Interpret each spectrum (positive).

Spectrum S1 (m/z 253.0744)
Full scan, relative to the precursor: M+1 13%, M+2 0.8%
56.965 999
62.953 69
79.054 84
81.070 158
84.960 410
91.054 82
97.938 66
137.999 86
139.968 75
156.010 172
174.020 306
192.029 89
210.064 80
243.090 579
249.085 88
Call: Small ions: 91.054 C7H7+, 81.070 C6H9+, 79.054 C6H7+. Formula: undetermined. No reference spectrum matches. Elutes at 8.5 min. Energy setting: 60.

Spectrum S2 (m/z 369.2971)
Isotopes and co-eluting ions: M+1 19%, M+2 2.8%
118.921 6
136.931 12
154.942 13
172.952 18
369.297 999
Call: Tentative composition C20H42NaO4+. This ion alone may not settle the call. Elutes at 8.5 min. Energy setting: 60.

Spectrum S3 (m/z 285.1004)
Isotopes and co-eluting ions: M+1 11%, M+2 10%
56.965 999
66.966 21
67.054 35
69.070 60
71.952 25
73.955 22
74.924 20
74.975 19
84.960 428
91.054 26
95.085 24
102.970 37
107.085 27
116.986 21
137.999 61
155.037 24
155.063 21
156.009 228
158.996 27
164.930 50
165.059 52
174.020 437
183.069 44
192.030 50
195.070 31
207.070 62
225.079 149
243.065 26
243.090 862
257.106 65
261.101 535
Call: Losses from the precursor: C2H2O to 243.090, C2H4O2 to 225.079. Small ions: 69.070 C5H9+. Formula: undetermined. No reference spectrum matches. Elutes at 8.5 min. Energy setting: 60.

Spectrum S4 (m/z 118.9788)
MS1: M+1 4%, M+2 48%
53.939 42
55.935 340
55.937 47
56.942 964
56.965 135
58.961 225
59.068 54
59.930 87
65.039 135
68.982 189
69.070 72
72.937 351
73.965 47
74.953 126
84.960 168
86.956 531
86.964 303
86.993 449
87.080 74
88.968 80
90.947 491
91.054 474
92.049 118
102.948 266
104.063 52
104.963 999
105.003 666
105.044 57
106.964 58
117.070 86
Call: Likely inorganic or metal-containing ion. Confidence 0.80. Elutes at 8.5 min. Energy setting: 60.

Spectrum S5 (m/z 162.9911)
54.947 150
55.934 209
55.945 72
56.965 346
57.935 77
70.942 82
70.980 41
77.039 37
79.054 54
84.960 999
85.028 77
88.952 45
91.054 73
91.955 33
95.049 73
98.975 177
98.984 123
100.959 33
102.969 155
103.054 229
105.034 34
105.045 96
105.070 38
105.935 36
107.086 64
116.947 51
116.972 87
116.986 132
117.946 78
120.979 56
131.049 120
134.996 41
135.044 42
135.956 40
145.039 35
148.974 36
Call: Likely inorganic or metal-containing ion. Confidence 0.80. The spectrum may be mixed. Elutes at 8.5 min. Energy setting: 60.

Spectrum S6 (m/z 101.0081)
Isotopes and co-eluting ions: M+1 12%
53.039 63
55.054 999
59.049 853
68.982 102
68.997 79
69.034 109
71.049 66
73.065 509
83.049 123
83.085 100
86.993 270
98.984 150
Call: Losses from the precursor: CH4O to 68.982. Formula: undetermined. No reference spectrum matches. Elutes at 8.5 min. Energy setting: 60.

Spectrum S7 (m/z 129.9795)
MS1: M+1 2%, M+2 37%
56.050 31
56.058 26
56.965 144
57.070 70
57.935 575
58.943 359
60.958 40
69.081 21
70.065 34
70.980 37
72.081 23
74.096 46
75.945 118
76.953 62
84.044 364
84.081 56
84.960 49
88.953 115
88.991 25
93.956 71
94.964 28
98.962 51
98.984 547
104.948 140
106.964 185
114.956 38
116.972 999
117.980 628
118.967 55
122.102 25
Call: Likely inorganic or metal-containing ion. Confidence 0.80. Elutes at 8.6 min. Energy setting: 60.

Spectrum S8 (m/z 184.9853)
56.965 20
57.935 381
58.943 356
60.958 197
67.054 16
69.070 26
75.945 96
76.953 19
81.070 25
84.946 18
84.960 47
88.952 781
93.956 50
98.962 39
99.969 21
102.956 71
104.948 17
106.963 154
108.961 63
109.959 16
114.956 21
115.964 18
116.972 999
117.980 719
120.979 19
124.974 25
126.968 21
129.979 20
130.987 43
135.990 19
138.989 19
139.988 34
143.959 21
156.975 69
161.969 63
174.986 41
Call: Likely inorganic or metal-containing ion. Confidence 0.65. The spectrum may be mixed. Elutes at 8.5 min. Energy setting: 60.

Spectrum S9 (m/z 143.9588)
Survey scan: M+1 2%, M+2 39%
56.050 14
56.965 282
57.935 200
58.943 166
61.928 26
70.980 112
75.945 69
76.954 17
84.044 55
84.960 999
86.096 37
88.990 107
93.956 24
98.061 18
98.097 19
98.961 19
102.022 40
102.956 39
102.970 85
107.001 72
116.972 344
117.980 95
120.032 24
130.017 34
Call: Likely inorganic or metal-containing ion. Confidence 0.80. Elutes at 8.5 min. Energy setting: 60.

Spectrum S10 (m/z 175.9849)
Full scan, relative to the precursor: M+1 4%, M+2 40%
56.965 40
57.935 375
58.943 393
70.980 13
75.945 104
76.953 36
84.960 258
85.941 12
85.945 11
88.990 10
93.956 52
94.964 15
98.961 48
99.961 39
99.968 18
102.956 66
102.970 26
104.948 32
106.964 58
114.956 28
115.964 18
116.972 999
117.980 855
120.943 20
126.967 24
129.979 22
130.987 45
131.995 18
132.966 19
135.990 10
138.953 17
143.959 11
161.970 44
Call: Likely inorganic or metal-containing ion. Confidence 0.80. Elutes at 8.6 min. Energy setting: 60.

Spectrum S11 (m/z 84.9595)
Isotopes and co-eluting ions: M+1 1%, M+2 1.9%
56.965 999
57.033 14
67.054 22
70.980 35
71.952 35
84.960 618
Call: Likely inorganic or metal-containing ion. Confidence 0.80. Elutes at 8.5 min. Energy setting: 60.

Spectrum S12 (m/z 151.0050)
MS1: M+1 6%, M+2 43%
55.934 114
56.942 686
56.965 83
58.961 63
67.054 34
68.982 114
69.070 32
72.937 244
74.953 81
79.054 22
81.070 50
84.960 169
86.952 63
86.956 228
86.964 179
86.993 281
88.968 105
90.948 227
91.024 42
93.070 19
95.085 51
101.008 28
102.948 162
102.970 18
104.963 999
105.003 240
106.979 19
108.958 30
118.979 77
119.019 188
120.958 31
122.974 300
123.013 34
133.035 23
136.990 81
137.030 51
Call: Likely inorganic or metal-containing ion. Confidence 0.80. Elutes at 8.6 min. Energy setting: 60.

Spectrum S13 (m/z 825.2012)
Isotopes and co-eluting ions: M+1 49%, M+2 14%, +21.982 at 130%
65.038 138 C5H5+
91.054 707 C7H7+
92.057 40
119.049 611 C8H7O+
120.052 38
147.044 999 C9H7O2+
148.047 72
287.055 18
Call: [M+H]+ of C43H36O17; a weak lead is CC(=O)OC1C(COC(=O)C=Cc2ccc(O)cc2)OC(Oc2c(-c3ccc(O)cc3)oc3cc(O)cc(O)c3c2=O)C(OC(=O)C=Cc2ccc(O)cc2)C1OC(C)=O or something close to it. Confidence 0.53. Elutes at 8.5 min. Energy setting: 60.
Ranked candidates for C43H36O17 [M+H]+: CC(=O)OC1C(COC(=O)C=Cc2ccc(O)cc2)OC(Oc2c(-c3ccc(O)cc3)oc3cc(O)cc(O)c3c2=O)C(OC(=O)C=Cc2ccc(O)cc2)C1OC(C)=O: 0.35; CC(=O)OCC1OC(Oc2c(-c3ccc(O)cc3)oc3cc(O)cc(O)c3c2=O)C(OC(=O)C=Cc2ccc(O)cc2)C(OC(C)=O)C1OC(=O)C=Cc1ccc(O)cc1: 0.24; CC(=O)OC1C(Oc2c(-c3ccc(O)cc3)oc3cc(O)cc(O)c3c2=O)OC(COC(=O)C=Cc2ccc(O)cc2)C(OC(=O)C=Cc2ccc(O)cc2)C1OC(C)=O: 0.16; not listed: 0.25

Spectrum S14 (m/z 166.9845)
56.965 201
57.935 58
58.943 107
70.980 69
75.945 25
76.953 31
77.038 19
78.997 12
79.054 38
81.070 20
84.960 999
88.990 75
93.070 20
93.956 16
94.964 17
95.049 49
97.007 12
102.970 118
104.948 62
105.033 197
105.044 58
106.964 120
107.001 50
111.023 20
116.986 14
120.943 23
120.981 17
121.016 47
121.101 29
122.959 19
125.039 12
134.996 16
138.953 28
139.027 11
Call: Likely inorganic or metal-containing ion. Confidence 0.80. The spectrum may be mixed. Elutes at 8.6 min. Energy setting: 60.

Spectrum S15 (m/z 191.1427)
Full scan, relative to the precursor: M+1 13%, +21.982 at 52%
55.054 133 C4H7+
55.934 365
56.965 188
67.054 136 C5H7+
69.033 257 C4H5O+
69.070 145 C5H9+
72.937 133
79.054 208 C6H7+
81.070 90 C6H9+
83.049 197 C5H7O+
84.960 584
85.963 124
90.948 207
91.054 441 C7H7+
93.070 208 C7H9+
95.086 105 C7H11+
105.045 98
105.070 328 C8H9+
105.963 109
107.085 391 C8H11+
113.964 149
114.971 164
115.054 105
119.085 222 C9H11+
121.065 194 C8H9O+
121.101 204 C9H13+
128.951 141
131.085 156 C10H11+
133.101 370 C10H13+
135.080 289 C9H11O+
143.085 193 C11H11+
147.117 92 C11H15+
158.109 145 C12H14+•
161.096 205 C11H13O+
173.132 211 C13H17+
191.143 999 C13H19O+ (precursor)
Call: The ion is C13H19O+. Confidence 1.00. Elutes at 8.5 min. Energy setting: 60.

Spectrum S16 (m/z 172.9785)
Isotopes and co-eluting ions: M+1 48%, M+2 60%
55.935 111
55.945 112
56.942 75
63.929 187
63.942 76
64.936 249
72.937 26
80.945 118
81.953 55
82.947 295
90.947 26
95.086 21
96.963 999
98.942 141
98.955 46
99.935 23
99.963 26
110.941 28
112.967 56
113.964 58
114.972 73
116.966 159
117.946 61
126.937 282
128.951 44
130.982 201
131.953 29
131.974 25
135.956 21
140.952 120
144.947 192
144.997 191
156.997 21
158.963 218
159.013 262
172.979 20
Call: Likely inorganic or metal-containing ion. Confidence 0.80. Elutes at 8.6 min. Energy setting: 60.

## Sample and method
Organism or sample type: Quercus ilex
MS platform: Thermo Q Exactive Orbitrap
Run details: material: leaf; time: day 12; treatment: control (watered, not inoculated); method: positive mode; chromatography: Reversed phase; ACQUITY UPLC BEH C18 (100 x 2.1mm,1.7um)
Study: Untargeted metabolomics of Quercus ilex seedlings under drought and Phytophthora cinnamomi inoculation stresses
